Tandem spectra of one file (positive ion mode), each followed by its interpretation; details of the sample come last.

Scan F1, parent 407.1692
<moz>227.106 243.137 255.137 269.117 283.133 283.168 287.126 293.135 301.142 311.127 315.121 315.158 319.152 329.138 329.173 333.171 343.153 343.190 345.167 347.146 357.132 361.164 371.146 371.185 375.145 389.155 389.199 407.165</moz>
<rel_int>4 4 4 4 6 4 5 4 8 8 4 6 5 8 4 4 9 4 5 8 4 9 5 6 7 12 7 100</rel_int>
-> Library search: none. Formula: undetermined. Mass differences fit 2 H2O to 371.146, CH2O2 + H2O to 343.153, C6H12O6 to 227.106. tR 5.9 min.

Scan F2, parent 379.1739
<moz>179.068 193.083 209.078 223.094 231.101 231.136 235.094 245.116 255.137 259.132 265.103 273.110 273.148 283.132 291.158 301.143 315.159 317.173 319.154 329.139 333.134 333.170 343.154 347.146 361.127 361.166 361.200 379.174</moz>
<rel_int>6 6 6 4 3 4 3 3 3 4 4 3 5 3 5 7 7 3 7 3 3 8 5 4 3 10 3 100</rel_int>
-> Ion formula C20H27O7+; adduct and structure open. A better scan would help confirm this. tR 5.9 min.

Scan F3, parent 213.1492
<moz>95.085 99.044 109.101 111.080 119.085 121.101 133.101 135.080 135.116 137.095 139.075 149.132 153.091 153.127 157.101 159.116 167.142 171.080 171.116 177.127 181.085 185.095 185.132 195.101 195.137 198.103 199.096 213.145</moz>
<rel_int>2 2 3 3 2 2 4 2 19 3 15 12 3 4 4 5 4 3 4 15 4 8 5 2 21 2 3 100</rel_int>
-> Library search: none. Formula: undetermined. Mass differences fit H2O to 195.137, 2 H2O to 177.127, CH2O2 to 167.142, CH2O2 + H2O to 149.132. Fragments with one fitting formula: 171.116 C13H15+, 167.142 C11H19O+, 159.116 C12H15+, 157.101 C12H13+, 153.127 C10H17O+, 153.091 C9H13O2+, 149.132 C11H17+, 139.075 C8H11O2+, 137.095 C9H13O+, 135.116 C10H15+, 121.101 C9H13+, 111.080 C7H11O+, 109.101 C8H13+, 99.044 C5H7O2+, 95.085 C7H11+. tR 6.0 min.

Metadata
Source given for the study: environmental samples
Acquired on: Q Exactive
Run details: material: deep seawater dissolved organic matter; setting: GOSHIP cruise, Pacific, deep water (>500 m)
Title: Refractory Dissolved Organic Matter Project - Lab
